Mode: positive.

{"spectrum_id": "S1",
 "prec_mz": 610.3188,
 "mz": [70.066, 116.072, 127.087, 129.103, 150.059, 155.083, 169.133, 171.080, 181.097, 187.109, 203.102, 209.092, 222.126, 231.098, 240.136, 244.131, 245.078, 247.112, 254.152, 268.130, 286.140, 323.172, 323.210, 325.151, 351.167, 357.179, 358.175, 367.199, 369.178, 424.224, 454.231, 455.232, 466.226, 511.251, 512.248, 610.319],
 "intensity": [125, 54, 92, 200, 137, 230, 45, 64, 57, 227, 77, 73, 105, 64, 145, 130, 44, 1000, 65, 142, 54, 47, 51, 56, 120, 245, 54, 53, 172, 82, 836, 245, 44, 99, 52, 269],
 "annotation": ["C4H8N+", "C5H10NO2+", "C6H11N2O+", "C6H13N2O+", "", "C7H11N2O2+", "", "", "", "C8H15N2O3+", "", "", "C11H16N3O2+", "", "C11H18N3O3+", "", "C9H13N2O6+", "", "C12H20N3O3+", "", "", "C14H27O8+", "", "C13H25O9+", "", "C15H25N4O6+", "C14H24N5O6+", "", "", "C24H30N3O4+ (C3H14N4O5 lost)", "C15H32N7O9+ (C12H12 lost)", "", "", "", "C21H34N7O8+ (C6H10O lost)", "C27H44N7O9+ precursor"]}
ID: Tentative composition C27H44N7O9+. Eluted at 2.0 min.

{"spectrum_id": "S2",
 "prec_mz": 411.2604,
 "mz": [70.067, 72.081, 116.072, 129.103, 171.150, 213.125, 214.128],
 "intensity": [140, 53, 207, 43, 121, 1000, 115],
 "annotation": ["C4H8N+", "C4H10N+", "C5H10NO2+", "C6H13N2O+", "C9H19N2O+", "C10H17N2O3+ (C10H18N2O2 lost)", ""]}
ID: Likely CC(C)C(N)C(=O)NC(C(=O)N1CCCC1C(=O)N1CCCC1C(=O)O)C(C)C or a close isomer (C20H34N4O5, [M+H]+). Class: Polypeptides. Eluted at 1.9 min.
Structure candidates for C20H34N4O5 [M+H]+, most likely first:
  CC(C)C(N)C(=O)NC(C(=O)N1CCCC1C(=O)N1CCCC1C(=O)O)C(C)C, p=0.74
  not listed, p=0.26

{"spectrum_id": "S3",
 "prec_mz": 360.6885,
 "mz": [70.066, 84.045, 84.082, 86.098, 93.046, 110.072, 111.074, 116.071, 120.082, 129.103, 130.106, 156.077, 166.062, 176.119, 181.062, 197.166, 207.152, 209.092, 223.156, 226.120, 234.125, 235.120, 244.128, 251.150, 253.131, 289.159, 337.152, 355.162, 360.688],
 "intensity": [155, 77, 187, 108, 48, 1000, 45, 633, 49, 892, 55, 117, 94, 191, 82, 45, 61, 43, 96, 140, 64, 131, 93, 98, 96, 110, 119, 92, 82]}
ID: Low-mass fragments fit 156.077 C6H10N3O2+, 116.071 C5H10NO2+, 110.072 C5H8N3+, 86.098 C5H12N+, 84.082 C5H10N+, 84.045 C4H6NO+, 70.066 C4H8N+. Eluted at 1.6 min.

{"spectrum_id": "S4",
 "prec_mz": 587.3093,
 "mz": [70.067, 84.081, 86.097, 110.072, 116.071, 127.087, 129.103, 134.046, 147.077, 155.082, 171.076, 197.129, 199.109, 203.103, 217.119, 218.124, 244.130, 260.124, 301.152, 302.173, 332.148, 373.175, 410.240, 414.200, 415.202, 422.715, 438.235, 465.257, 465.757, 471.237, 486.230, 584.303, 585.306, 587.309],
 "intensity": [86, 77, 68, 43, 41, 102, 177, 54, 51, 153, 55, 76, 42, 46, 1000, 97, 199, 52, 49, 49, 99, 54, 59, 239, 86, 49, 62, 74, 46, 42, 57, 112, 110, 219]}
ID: Low-mass fragments fit 147.077 C5H11N2O3+, 86.097 C5H12N+, 84.081 C5H10N+. Eluted at 1.8 min.

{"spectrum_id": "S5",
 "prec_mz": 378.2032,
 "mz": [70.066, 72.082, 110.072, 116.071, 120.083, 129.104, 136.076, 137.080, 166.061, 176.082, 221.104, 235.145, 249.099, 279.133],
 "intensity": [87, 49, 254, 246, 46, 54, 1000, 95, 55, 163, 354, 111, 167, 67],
 "annotation": ["C4H8N+", "C4H10N+", "C5H8N3+", "C5H10NO2+", "", "C6H13N2O+", "C8H10NO+", "", "", "C9H10N3O+", "", "C13H19N2O2+ (C6H9NO3 lost)", "", ""]}
ID: Tentatively Tyr-Val-Pro, CC(C)C(NC(=O)C(N)Cc1ccc(O)cc1)C(=O)N1CCCC1C(=O)O or a related isomer (C19H27N3O5, [M+H]+). Class: Carboxylic acids and derivatives. Eluted at 2.0 min.
Structure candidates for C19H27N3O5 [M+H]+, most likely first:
  Tyr-Val-Pro, CC(C)C(NC(=O)C(N)Cc1ccc(O)cc1)C(=O)N1CCCC1C(=O)O, p=0.52
  Val-Tyr-Pro, CC(C)C(N)C(=O)NC(Cc1ccc(O)cc1)C(=O)N1CCCC1C(=O)O, p=0.12
  not listed, p=0.36

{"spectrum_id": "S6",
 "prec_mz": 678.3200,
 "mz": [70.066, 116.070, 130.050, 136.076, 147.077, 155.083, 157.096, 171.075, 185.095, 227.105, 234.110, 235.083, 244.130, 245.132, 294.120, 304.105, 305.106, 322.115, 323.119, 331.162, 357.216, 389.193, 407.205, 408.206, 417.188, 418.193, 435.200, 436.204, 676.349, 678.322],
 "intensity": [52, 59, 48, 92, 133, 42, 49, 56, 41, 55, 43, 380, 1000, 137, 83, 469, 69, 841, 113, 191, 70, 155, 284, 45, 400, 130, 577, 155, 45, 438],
 "annotation": ["C4H8N+", "", "C5H8NO3+", "C8H10NO+", "C5H11N2O3+", "C7H11N2O2+", "", "", "", "", "C8H16N3O5+", "C9H15O7+", "C10H18N3O4+", "", "C11H20NO8+", "", "", "C12H20NO9+", "", "", "", "C13H25N8O6+", "", "", "", "", "", "", "", "C29H44N9O10+ precursor"]}
ID: Tentative composition C29H44N9O10+. Eluted at 1.7 min.

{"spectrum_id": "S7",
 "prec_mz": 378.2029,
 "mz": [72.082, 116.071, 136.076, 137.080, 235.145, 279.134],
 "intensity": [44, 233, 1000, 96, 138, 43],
 "annotation": ["C4H10N+", "C5H10NO2+", "C8H10NO+", "", "C13H19N2O2+ (C6H9NO3 lost)", ""]}
ID: Likely Tyr-Val-Pro, CC(C)C(NC(=O)C(N)Cc1ccc(O)cc1)C(=O)N1CCCC1C(=O)O or a close isomer (C19H27N3O5, [M+H]+). Class: Carboxylic acids and derivatives. Eluted at 1.6 min.
Structure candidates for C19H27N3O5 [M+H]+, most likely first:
  Tyr-Val-Pro, CC(C)C(NC(=O)C(N)Cc1ccc(O)cc1)C(=O)N1CCCC1C(=O)O, p=0.79
  not listed, p=0.21

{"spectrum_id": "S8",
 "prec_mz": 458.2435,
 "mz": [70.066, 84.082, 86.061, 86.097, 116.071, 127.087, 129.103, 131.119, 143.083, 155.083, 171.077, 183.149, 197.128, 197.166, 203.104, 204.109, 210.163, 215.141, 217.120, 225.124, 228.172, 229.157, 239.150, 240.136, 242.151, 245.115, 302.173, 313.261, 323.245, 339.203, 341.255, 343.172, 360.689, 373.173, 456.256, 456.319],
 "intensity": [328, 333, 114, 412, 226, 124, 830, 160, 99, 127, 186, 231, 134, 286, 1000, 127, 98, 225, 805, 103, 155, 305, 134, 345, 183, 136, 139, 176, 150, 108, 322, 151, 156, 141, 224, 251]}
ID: Low-mass fragments fit 171.077 C7H11N2O3+, 155.083 C7H11N2O2+, 143.083 C6H11N2O2+, 131.119 C6H15N2O+, 116.071 C5H10NO2+, 86.097 C5H12N+, 86.061 C4H8NO+, 70.066 C4H8N+. Eluted at 1.8 min.

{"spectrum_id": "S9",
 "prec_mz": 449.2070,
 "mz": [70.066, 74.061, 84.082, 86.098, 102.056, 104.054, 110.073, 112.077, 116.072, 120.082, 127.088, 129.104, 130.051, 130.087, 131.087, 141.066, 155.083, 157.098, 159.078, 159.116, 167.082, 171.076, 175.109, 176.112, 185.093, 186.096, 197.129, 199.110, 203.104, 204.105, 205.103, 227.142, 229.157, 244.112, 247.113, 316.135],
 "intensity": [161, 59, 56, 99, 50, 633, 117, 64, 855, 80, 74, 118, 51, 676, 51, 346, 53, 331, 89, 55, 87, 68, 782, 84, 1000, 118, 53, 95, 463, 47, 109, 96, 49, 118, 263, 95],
 "annotation": ["C4H8N+", "C3H8NO+", "C5H10N+", "C5H12N+", "C4H8NO2+", "C4H10NS+", "C5H8N3+", "C6H10NO+", "C5H10NO2+", "C8H10N+", "C6H11N2O+", "C6H13N2O+", "C5H8NO3+", "C6H12NO2+", "C10H11+", "C6H9N2O2+", "C7H11N2O2+", "C7H13N2O2+", "C6H11N2O3+", "", "C8H11N2O2+", "", "C7H15N2O3+", "", "C8H13N2O3+", "", "C10H17N2O2+", "C9H15N2O3+", "C8H15N2O4+", "", "C16H13+", "", "C11H21N2O3+", "C15H16O3+•", "C10H19N2O3S+", "C13H22N3O4S+ (C5H11NO3 lost)"]}
ID: Tentatively CSCCC(NC(=O)C(NC(=O)C(N)C(C)O)C(C)O)C(=O)N1CCCC1C(=O)O or a related isomer (C18H32N4O7S, [M+H]+). Class: Carboxylic acids and derivatives. Eluted at 1.8 min.
Structure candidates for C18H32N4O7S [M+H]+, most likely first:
  CSCCC(NC(=O)C(NC(=O)C(N)C(C)O)C(C)O)C(=O)N1CCCC1C(=O)O, p=0.58
  not listed, p=0.42

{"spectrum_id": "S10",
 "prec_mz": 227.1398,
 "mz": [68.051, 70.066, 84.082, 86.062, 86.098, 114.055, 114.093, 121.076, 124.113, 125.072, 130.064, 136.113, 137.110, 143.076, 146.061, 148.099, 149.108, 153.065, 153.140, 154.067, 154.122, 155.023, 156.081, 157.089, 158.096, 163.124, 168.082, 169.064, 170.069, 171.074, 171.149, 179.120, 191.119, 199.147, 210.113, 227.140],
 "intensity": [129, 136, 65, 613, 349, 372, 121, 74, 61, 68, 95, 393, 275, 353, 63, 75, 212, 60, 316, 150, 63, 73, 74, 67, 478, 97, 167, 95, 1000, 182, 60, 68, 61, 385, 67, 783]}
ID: The ion is C11H19N2O3+. A better scan would help confirm this. Eluted at 1.8 min.

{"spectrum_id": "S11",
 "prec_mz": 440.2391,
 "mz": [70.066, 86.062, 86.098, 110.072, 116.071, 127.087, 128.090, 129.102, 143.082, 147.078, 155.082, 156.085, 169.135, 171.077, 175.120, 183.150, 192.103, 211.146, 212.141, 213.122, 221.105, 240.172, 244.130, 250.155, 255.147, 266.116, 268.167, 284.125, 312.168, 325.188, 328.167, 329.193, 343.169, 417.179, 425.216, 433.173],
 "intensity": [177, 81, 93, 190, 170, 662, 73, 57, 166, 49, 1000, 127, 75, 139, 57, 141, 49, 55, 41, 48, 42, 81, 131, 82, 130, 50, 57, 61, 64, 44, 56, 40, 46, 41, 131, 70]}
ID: Low-mass fragments fit 171.077 C7H11N2O3+, 169.135 C9H17N2O+, 116.071 C5H10NO2+, 110.072 C5H8N3+, 86.098 C5H12N+, 70.066 C4H8N+. Eluted at 1.7 min.

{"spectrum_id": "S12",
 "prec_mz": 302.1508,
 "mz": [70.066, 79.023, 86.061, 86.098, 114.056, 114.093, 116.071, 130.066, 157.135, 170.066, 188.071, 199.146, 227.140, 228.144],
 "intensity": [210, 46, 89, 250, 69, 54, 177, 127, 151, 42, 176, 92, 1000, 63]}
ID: Tentative composition C16H20N3O3+. The call may need more than this one scan. Eluted at 2.0 min.

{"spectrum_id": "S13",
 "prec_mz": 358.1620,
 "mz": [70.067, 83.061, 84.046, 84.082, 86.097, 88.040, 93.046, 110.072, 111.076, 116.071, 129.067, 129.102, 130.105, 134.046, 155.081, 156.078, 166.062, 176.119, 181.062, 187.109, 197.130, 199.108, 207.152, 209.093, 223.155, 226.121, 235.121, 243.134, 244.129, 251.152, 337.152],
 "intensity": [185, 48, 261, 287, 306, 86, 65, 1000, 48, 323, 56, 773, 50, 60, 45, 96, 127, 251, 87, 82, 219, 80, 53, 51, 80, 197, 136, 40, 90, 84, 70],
 "annotation": ["C4H8N+", "C4H7N2+", "C4H6NO+", "C5H10N+", "C5H12N+", "C3H6NO2+", "C5H5N2+", "C5H8N3+", "", "C5H10NO2+", "C5H9N2O2+", "C6H13N2O+", "", "C4H8NO4+", "", "C6H10N3O2+", "C7H8N3O2+ (C8H16O5 lost)", "C10H14N3+ (C5H10O7 lost)", "C8H9N2O3+ (C7H15NO4 lost)", "C8H15N2O3+ (C7H9NO4 lost)", "C10H17N2O2+ (C5H7NO5 lost)", "C9H15N2O3+ (C6H9NO4 lost)", "", "", "", "", "", "", "", "", ""]}
ID: Likely formula C15H23N3O7 ([M+H]+, ion C15H24N3O7+). A better scan would help confirm this. Eluted at 1.8 min.

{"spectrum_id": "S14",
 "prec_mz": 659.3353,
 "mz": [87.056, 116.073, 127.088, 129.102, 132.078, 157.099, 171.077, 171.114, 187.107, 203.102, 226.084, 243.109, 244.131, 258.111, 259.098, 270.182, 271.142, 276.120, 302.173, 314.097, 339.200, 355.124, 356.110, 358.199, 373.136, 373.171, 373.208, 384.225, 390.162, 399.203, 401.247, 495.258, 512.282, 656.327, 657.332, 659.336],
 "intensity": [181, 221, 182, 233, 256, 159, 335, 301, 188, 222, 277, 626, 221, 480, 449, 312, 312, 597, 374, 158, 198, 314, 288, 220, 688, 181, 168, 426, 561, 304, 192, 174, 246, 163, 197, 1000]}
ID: Low-mass fragments fit 171.114 C8H15N2O2+, 171.077 C7H11N2O3+, 157.099 C7H13N2O2+, 87.056 C3H7N2O+. Eluted at 2.0 min.

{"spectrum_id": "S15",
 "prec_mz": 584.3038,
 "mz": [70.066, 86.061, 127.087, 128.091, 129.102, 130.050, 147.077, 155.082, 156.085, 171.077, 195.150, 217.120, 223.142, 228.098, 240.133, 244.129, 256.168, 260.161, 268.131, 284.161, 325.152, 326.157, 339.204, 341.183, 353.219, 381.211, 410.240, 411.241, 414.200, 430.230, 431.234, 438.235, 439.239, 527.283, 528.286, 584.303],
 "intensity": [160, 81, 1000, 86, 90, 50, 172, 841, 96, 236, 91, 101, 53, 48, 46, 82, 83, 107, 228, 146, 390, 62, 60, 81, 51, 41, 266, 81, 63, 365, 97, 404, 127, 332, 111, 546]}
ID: Low-mass fragments fit 171.077 C7H11N2O3+, 147.077 C5H11N2O3+, 86.061 C4H8NO+. Eluted at 1.6 min.

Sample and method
Species: Bacteroides thetaiotaomicron
MS platform: impact HD
This injection: setting: anaerobic; treatment: no compound mix (control); material: bacterial culture; medium: diluted BHI; extract: methanol-water (1:1); strain: VPI-5482; time: 48 h
Project: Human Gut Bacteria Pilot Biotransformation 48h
